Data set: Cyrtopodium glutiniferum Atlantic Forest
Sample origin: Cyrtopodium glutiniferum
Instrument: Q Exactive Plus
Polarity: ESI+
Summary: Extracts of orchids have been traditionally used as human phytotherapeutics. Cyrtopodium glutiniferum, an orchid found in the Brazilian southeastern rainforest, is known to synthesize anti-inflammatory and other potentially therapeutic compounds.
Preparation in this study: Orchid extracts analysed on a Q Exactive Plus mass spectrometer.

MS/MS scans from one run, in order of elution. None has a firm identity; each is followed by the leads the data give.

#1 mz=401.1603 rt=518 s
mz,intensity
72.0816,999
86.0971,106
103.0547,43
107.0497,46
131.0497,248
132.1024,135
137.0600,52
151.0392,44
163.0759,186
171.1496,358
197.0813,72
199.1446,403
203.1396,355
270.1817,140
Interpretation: Low-mass fragments fit 171.1496 C9H19N2O+, 132.1024 C6H14NO2+, 86.0971 C5H12N+, 72.0816 C4H10N+.

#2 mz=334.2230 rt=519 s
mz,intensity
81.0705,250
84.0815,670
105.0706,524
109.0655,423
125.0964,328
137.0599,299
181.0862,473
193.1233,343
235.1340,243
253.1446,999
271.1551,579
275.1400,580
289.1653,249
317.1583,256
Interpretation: Tentative composition C16H32NO6+. Estimated probability 0.65.
Assigned peaks: 81.0705: C6H9+; 105.0706: C8H9+; 109.0655: C7H9O+; 125.0964: C8H13O+; 137.0599: C8H9O2+; 181.0862: C10H13O3+; 235.1340: C14H19O3+ (C2H13NO3 lost); 253.1446: C14H21O4+ (C2H11NO2 lost); 271.1551: C14H23O5+ (C2H9NO lost); 289.1653: C14H25O6+ (C2H7N lost)

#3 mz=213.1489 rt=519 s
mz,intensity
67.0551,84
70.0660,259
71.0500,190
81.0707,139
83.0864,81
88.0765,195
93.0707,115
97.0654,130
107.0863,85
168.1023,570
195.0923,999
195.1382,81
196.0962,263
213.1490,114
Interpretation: Low-mass fragments fit 107.0863 C8H11+, 97.0654 C6H9O+, 93.0707 C7H9+, 83.0864 C6H11+, 81.0707 C6H9+.

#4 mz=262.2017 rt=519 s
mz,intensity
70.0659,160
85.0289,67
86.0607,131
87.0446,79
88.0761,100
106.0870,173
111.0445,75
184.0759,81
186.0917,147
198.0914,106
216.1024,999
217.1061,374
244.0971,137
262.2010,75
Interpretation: Tentative composition C13H28NO4+. The call may need more than this one scan. Much of the strong signal is not assigned to this ion.

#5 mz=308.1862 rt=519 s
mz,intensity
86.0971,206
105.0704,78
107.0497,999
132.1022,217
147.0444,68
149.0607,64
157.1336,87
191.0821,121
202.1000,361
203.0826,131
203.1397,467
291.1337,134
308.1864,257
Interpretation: Likely formula C17H25NO4 ([M+H]+, ion C17H26NO4+). Estimated probability 0.88.
Assigned peaks: 86.0971: C5H12N+; 105.0704: C8H9+; 107.0497: C7H7O+; 132.1022: C6H14NO2+; 147.0444: C9H7O2+; 149.0607: C9H9O2+; 202.1000: C13H14O2+•; 308.1864: precursor

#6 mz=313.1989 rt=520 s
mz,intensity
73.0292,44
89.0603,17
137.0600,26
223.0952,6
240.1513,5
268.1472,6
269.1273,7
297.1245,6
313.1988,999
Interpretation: Likely formula C15H30O5 ([M+Na]+, ion C15H30NaO5+). Another ion of the same compound would help confirm this. Estimated probability 0.76.
Assigned peaks: 73.0292: C3H5O2+; 89.0603: C4H9O2+; 137.0600: C8H9O2+; 313.1988: precursor

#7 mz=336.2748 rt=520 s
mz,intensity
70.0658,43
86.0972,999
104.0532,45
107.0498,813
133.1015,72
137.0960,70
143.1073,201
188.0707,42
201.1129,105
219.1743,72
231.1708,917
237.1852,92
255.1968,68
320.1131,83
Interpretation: Low-mass fragments fit 133.1015 C10H13+, 107.0498 C7H7O+, 86.0972 C5H12N+. Commonly read as 86.0972 (leucine or isoleucine immonium), though other structures fit.

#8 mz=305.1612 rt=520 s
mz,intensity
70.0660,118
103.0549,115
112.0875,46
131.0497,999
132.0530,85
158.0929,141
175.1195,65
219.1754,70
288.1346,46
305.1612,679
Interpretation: Tentatively N=C(N)NCCCC(NC(=O)C=Cc1ccccc1)C(=O)O (C15H20N4O3, [M+H]+). Likely class: Carboxylic acids and derivatives. Estimated probability 0.64.
Assigned peaks: 70.0660: C4H8N+; 103.0549: C8H7+; 112.0875: C5H10N3+; 131.0497: C9H7O+; 158.0929: C6H12N3O2+; 175.1195: C6H15N4O2+; 305.1612: precursor
Chance of each structure for C15H20N4O3 [M+H]+: N=C(N)NCCCC(NC(=O)C=Cc1ccccc1)C(=O)O (0.64); other (0.36)
